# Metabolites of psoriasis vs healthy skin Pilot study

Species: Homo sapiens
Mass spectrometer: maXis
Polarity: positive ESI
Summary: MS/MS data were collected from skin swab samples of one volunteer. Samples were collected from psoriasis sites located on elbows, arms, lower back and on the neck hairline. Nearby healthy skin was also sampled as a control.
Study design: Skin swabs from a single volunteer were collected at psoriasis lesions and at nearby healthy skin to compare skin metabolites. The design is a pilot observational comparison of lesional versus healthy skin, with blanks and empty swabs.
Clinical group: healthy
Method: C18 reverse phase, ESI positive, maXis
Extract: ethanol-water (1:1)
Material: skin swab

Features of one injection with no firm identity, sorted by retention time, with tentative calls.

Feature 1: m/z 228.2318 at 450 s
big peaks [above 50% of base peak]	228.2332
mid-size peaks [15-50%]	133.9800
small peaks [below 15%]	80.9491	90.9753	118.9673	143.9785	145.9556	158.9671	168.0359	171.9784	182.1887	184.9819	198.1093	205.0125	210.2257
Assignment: Tentative composition C14H30NO+. This scan alone may not settle the call. Much of the strong signal is not assigned to this ion.

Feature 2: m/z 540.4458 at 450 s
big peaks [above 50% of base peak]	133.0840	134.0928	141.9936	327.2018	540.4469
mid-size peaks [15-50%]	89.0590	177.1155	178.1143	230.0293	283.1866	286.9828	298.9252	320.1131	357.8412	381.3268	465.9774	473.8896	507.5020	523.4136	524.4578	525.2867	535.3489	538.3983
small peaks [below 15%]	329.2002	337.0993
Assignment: Tentative composition C28H62NO8+. This scan alone may not settle the call.

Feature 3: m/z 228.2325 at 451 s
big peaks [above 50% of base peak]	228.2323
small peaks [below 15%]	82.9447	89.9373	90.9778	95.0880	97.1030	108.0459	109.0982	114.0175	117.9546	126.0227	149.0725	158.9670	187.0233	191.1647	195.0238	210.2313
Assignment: Tentative composition C14H30NO+. This scan alone may not settle the call.

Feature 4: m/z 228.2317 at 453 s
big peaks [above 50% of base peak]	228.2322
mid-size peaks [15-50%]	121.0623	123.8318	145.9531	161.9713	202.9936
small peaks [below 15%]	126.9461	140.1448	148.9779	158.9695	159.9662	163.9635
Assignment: Tentative composition C14H30NO+. This scan alone may not settle the call.

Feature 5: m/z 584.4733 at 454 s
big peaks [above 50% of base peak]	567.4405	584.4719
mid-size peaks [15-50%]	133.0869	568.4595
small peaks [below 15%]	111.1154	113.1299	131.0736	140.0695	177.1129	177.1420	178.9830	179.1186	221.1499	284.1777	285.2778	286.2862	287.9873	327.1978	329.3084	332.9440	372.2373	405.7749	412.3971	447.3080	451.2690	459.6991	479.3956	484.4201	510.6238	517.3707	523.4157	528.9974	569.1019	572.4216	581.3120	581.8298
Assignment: Tentative composition C30H66NO9+.

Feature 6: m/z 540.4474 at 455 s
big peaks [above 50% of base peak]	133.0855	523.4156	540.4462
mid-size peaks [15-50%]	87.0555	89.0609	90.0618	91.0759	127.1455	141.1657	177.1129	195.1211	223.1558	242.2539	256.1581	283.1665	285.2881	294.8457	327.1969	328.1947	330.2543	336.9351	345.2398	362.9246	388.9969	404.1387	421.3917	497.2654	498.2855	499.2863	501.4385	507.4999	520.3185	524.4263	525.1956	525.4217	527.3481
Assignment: Tentative composition C28H62NO8+. Much of the strong signal is not assigned to this ion.

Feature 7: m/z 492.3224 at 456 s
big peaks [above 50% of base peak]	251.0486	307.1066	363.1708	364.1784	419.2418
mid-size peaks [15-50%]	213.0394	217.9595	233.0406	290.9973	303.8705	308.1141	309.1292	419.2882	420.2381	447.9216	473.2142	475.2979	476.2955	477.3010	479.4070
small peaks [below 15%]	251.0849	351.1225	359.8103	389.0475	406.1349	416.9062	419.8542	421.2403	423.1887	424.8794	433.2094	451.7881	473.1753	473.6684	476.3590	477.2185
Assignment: Tentative composition C30H42N3O3+.

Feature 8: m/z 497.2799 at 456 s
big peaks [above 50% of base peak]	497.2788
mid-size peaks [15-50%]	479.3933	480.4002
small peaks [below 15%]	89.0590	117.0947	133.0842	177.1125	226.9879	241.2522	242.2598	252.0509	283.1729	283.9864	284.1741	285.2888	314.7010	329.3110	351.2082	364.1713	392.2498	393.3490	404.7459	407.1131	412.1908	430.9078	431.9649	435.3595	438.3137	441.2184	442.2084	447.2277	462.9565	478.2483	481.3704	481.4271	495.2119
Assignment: Composition C28H43NaO4P+; not identified further. Another ion of the same compound would help confirm this.

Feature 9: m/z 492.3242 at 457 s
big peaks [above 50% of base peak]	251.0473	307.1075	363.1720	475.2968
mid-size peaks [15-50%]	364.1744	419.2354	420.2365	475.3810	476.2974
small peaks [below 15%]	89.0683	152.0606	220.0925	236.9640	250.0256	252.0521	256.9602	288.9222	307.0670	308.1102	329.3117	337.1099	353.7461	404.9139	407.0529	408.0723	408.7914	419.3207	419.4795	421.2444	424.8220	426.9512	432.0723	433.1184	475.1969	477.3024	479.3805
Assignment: Tentative composition C28H47NO4P+. Likely class: Organic phosphoric acids and derivatives.
Annotated peaks: 251.0473: C12H12O4P+; 363.1720: C20H28O4P+; 419.2354: C24H36O4P+ (loss of C4H11N); 475.2968: C28H44O4P+ (loss of NH3)

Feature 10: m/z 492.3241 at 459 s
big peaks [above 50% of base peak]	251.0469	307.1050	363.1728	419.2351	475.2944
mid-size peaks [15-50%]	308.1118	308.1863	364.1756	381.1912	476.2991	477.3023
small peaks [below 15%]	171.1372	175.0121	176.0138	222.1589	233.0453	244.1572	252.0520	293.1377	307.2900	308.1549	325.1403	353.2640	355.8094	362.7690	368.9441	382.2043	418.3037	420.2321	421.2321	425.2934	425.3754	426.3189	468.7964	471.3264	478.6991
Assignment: Tentative composition C28H47NO4P+.

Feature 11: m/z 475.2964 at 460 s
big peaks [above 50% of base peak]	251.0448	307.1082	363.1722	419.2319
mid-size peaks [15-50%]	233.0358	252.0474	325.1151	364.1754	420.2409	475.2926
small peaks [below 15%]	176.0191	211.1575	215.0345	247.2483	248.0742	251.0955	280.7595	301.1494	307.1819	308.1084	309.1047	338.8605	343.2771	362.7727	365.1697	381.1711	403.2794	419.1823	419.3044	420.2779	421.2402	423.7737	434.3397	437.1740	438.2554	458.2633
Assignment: Tentative composition C28H44O4P+. This scan alone may not settle the call.

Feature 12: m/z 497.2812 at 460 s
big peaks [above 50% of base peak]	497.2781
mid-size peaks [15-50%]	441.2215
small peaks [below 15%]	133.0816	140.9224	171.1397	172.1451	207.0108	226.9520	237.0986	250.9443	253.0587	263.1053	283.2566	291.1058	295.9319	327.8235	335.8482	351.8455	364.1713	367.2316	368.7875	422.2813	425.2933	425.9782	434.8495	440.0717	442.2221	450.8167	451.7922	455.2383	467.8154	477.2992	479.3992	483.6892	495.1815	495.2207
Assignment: Tentative composition C28H43NaO4P+. Another ion of the same compound would help confirm this.

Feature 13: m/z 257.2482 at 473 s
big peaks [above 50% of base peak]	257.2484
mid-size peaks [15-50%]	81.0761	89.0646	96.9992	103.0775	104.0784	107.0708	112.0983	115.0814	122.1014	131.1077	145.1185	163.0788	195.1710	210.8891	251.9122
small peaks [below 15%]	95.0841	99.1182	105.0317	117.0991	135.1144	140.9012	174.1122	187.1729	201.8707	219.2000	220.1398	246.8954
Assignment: Composition C16H33O2+; not identified further. This scan alone may not settle the call. Much of the strong signal is not assigned to this ion.

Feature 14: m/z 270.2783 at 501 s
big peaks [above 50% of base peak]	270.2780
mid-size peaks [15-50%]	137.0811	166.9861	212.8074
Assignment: Tentative composition C17H36NO+. This scan alone may not settle the call.

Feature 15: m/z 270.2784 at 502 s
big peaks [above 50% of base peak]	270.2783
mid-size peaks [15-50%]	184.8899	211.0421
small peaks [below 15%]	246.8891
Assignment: Tentative composition C17H36NO+. This scan alone may not settle the call.

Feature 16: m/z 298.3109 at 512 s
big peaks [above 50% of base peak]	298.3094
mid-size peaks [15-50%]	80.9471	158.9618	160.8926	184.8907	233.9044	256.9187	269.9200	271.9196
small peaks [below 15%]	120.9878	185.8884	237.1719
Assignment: Tentative composition C19H40NO+. Much of the strong signal is not assigned to this ion.
